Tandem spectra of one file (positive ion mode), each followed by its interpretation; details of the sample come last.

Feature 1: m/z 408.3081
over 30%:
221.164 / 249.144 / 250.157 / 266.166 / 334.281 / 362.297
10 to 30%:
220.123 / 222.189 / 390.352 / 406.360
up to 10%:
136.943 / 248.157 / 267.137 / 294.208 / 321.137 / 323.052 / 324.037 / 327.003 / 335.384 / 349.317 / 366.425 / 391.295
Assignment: Ion formula probably C24H42NO4+. This scan alone may not settle the call. Observed at 10.0 min.

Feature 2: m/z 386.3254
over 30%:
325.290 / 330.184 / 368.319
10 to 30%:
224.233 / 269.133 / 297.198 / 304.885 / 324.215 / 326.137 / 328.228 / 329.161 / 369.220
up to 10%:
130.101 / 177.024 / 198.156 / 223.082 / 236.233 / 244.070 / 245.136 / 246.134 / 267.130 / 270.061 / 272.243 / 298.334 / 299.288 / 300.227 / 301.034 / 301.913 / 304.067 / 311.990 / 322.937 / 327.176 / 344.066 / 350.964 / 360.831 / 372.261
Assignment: Ion formula probably C22H44NO4+. Observed at 10.0 min.

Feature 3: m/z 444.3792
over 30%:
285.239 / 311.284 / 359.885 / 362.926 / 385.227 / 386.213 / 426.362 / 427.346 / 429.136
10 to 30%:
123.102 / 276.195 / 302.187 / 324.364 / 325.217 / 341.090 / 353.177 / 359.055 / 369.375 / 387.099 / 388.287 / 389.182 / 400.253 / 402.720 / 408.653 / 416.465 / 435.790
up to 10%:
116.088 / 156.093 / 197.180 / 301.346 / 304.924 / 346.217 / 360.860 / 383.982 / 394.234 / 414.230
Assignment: Reads as siloxane background ion. This scan alone may not settle the call. Observed at 10.0 min.

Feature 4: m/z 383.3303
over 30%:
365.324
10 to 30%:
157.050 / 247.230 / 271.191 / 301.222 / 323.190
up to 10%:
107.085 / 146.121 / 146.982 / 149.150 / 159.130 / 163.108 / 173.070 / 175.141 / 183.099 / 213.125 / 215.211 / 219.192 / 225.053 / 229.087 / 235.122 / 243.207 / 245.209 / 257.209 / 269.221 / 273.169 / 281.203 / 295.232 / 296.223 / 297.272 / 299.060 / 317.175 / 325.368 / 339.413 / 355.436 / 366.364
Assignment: Ion formula probably C27H43O+. Observed at 10.1 min.

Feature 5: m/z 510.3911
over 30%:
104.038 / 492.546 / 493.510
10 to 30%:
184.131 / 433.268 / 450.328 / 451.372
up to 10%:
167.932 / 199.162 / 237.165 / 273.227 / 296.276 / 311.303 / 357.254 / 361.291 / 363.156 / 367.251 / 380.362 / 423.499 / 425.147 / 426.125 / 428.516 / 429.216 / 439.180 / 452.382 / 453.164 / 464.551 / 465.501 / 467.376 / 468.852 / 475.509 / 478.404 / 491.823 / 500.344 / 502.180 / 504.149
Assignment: Ion formula probably C26H57NO6P+. Some main peaks are unassigned, so the spectrum may be mixed. Observed at 10.1 min.

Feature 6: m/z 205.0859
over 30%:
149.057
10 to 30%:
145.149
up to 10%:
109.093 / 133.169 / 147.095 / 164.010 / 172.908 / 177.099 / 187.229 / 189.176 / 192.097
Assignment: Ion formula probably C12H13O3+. This scan alone may not settle the call. Some main peaks are unassigned, so the spectrum may be mixed. Observed at 10.2 min.

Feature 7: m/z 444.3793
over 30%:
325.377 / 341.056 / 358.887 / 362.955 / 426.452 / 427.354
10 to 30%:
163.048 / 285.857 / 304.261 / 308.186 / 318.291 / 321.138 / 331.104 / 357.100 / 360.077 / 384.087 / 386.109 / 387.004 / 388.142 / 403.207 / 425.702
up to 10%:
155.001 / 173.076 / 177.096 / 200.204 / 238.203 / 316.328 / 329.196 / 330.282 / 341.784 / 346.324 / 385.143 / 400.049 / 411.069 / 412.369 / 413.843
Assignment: Reads as siloxane background ion. This scan alone may not settle the call. Observed at 10.4 min.

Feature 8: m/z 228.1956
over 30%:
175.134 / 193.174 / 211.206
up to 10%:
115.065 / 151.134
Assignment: Ion formula probably C13H26NO2+. Some main peaks are unassigned, so the spectrum may be mixed. Observed at 10.5 min.

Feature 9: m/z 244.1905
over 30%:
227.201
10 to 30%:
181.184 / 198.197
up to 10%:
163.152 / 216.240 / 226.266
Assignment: The ion is C13H26NO3+. This scan alone may not settle the call. Some main peaks are unassigned, so the spectrum may be mixed. Observed at 10.5 min.

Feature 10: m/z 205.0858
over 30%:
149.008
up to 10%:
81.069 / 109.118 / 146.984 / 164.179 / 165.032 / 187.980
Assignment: Ion formula probably C12H13O3+. This scan alone may not settle the call. Some main peaks are unassigned, so the spectrum may be mixed. Observed at 10.5 min.

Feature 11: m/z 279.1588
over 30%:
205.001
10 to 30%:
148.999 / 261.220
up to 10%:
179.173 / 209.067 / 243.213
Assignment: The ion is C16H23O4+. This scan alone may not settle the call. Some main peaks are unassigned, so the spectrum may be mixed. Observed at 10.6 min.

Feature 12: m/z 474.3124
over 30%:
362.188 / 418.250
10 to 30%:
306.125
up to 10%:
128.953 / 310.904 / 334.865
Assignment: Ion formula probably C28H45NO3P+. Observed at 10.7 min.
Structure candidates for C28H44NO3P [M+H]+, most likely first: CC(C)(C)c1ccc(OP(N)(=O)Oc2ccc(C(C)(C)C)cc2C(C)(C)C)c(C(C)(C)C)c1 (in silico), p=18%; not listed, p=82%
Annotated peaks: 418.250: C24H37NO3P+; 362.188: C20H29NO3P+; 306.125: C16H21NO3P+

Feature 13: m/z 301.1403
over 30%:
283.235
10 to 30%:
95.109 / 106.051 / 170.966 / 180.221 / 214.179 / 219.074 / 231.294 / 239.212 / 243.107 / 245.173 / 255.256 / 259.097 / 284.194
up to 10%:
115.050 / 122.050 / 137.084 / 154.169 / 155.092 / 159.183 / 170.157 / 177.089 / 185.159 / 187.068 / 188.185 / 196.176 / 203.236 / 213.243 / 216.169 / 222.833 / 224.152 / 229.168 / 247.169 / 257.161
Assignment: Ion formula probably C16H22NaO4+. This scan alone may not settle the call. Observed at 10.9 min.

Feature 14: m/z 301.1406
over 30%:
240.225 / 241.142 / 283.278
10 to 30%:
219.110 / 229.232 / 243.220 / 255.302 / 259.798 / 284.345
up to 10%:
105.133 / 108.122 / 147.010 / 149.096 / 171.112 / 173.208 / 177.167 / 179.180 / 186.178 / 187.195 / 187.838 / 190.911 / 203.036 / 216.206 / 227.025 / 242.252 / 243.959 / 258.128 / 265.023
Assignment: Ion formula probably C16H22NaO4+. This scan alone may not settle the call. Some main peaks are unassigned, so the spectrum may be mixed. Observed at 11.3 min.

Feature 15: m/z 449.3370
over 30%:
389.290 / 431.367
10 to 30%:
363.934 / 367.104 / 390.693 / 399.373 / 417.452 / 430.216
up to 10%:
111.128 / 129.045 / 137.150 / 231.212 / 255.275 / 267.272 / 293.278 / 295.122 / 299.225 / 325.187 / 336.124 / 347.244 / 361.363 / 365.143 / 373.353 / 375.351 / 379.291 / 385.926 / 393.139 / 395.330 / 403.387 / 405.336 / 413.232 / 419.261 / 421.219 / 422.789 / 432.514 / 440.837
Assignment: Ion formula probably C26H45N2O4+. This scan alone may not settle the call. Some main peaks are unassigned, so the spectrum may be mixed. Observed at 11.3 min.

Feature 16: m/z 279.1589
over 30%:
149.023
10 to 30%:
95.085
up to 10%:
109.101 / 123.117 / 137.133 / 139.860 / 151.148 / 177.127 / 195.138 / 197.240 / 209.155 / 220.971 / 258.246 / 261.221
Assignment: [M+H]+ of C16H22O4; a weak lead is Dibutyl phthalate, CCCCOC(=O)c1ccccc1C(=O)OCCCC or something close to it. Class: Benzene and substituted derivatives. Observed at 11.5 min.
Structure candidates for C16H22O4 [M+H]+, most likely first: Dibutyl phthalate, CCCCOC(=O)c1ccccc1C(=O)OCCCC, p=50%; Diisobutyl phthalate, CC(C)COC(=O)c1ccccc1C(=O)OCC(C)C, p=7%; MEHP, CCCCC(CC)COC(=O)c1ccccc1C(=O)O, p=5%; not listed, p=38%
Annotated peaks: 149.023: C8H5O3+; 137.133: C10H17+; 123.117: C9H15+; 109.101: C8H13+; 95.085: C7H11+

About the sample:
Organism or sample type: Homo sapiens
Mass spectrometer: LTQ Velos ETD
Sample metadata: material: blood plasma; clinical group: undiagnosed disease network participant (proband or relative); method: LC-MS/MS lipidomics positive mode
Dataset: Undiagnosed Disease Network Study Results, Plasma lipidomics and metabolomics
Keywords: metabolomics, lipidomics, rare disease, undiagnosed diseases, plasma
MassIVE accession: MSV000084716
